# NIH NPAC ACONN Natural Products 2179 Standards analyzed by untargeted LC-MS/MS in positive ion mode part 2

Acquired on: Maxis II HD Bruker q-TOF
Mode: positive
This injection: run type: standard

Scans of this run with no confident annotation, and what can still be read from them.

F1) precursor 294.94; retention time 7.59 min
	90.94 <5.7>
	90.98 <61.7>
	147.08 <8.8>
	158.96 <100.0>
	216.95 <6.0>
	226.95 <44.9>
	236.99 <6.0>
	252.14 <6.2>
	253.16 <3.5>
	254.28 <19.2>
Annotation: Probably not a sample metabolite as such: salt cluster ion, C4O4F6Na3+. Estimated probability 0.97.

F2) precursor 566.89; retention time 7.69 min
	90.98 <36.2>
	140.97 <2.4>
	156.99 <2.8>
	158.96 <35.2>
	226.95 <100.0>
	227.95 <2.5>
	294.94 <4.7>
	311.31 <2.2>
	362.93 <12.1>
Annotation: Likely inorganic or metal-containing ion. Estimated probability 0.80.

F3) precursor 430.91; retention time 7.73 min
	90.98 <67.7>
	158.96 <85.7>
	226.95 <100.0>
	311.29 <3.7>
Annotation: Likely inorganic or metal-containing ion. Estimated probability 0.80.

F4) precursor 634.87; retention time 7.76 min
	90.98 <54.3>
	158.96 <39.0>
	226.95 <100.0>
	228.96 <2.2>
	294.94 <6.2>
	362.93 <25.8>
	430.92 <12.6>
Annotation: Likely inorganic or metal-containing ion. Estimated probability 0.80.

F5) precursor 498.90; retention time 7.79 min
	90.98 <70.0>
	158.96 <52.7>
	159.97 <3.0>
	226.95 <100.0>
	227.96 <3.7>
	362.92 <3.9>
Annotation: Likely inorganic or metal-containing ion. Estimated probability 0.80.

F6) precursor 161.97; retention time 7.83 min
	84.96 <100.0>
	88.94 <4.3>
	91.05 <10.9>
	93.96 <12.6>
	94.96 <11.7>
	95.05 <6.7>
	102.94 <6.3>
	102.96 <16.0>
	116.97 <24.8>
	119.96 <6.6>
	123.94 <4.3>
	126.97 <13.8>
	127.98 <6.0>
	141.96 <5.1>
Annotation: Likely inorganic or metal-containing ion. A better scan would help confirm this. Estimated probability 0.71.

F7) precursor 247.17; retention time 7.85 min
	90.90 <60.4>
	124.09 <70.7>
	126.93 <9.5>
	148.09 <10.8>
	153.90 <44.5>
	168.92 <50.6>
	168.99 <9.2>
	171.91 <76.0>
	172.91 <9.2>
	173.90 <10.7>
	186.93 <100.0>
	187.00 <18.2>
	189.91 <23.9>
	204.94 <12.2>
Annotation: Best ion formula, uncertain: C12H19N6+. A better scan would help confirm this.

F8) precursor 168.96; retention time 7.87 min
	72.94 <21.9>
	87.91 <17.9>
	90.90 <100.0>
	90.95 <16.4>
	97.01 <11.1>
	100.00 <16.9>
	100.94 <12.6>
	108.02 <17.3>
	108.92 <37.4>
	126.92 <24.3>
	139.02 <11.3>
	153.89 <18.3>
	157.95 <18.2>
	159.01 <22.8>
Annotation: Likely inorganic or metal-containing ion. A better scan would help confirm this. Estimated probability 0.73.

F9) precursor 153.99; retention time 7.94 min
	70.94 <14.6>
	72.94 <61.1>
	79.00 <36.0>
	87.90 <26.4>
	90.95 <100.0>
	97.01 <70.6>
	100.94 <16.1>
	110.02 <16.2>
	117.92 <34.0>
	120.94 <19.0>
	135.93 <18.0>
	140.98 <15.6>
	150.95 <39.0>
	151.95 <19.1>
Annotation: Likely inorganic or metal-containing ion. Estimated probability 0.80.

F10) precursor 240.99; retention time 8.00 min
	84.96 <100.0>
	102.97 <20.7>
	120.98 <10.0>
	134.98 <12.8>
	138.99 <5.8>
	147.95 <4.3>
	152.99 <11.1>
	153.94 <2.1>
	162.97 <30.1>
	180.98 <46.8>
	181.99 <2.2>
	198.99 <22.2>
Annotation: Likely inorganic or metal-containing ion. Estimated probability 0.80.

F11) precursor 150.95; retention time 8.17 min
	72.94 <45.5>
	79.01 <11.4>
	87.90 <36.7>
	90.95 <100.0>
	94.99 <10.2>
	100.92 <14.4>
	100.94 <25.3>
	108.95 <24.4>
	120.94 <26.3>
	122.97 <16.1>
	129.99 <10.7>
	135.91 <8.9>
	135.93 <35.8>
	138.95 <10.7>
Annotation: Likely inorganic or metal-containing ion. Estimated probability 0.80.

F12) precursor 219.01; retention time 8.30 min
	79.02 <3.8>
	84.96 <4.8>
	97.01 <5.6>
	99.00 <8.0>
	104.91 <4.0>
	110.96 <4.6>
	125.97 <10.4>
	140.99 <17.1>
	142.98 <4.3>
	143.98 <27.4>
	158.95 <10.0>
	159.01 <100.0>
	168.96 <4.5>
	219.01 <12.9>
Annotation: Likely inorganic or metal-containing ion. A better scan would help confirm this. Estimated probability 0.69.

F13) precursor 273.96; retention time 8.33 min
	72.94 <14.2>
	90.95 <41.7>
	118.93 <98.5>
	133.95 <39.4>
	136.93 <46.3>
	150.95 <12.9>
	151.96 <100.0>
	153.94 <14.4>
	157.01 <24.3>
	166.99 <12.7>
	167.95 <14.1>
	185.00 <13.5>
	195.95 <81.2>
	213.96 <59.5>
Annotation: Likely inorganic or metal-containing ion. Estimated probability 0.80.

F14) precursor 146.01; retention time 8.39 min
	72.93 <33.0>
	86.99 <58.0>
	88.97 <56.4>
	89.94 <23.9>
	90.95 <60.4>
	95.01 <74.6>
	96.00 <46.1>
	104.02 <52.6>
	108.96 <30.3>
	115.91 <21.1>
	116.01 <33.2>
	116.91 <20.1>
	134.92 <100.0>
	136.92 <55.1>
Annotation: Likely inorganic or metal-containing ion. A better scan would help confirm this. Estimated probability 0.73.

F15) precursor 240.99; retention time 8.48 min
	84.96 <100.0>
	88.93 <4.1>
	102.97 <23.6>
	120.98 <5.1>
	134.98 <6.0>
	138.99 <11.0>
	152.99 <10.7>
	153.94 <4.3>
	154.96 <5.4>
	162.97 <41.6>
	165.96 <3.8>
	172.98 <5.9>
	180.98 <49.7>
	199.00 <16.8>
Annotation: Likely inorganic or metal-containing ion. Estimated probability 0.80.

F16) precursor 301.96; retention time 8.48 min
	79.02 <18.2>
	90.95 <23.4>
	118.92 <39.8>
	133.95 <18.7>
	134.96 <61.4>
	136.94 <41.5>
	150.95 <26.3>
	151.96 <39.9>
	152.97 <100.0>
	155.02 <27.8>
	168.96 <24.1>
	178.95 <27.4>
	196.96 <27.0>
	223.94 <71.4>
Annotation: Likely inorganic or metal-containing ion. Estimated probability 0.80.

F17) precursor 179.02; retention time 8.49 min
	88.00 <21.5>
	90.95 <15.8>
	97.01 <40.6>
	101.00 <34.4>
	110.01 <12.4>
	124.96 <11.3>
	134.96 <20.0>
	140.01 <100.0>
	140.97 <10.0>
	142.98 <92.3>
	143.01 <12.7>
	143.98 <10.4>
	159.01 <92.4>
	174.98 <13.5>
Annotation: Best ion formula, uncertain: C4H12NaO2S2+. Another ion of the same compound would help confirm this.
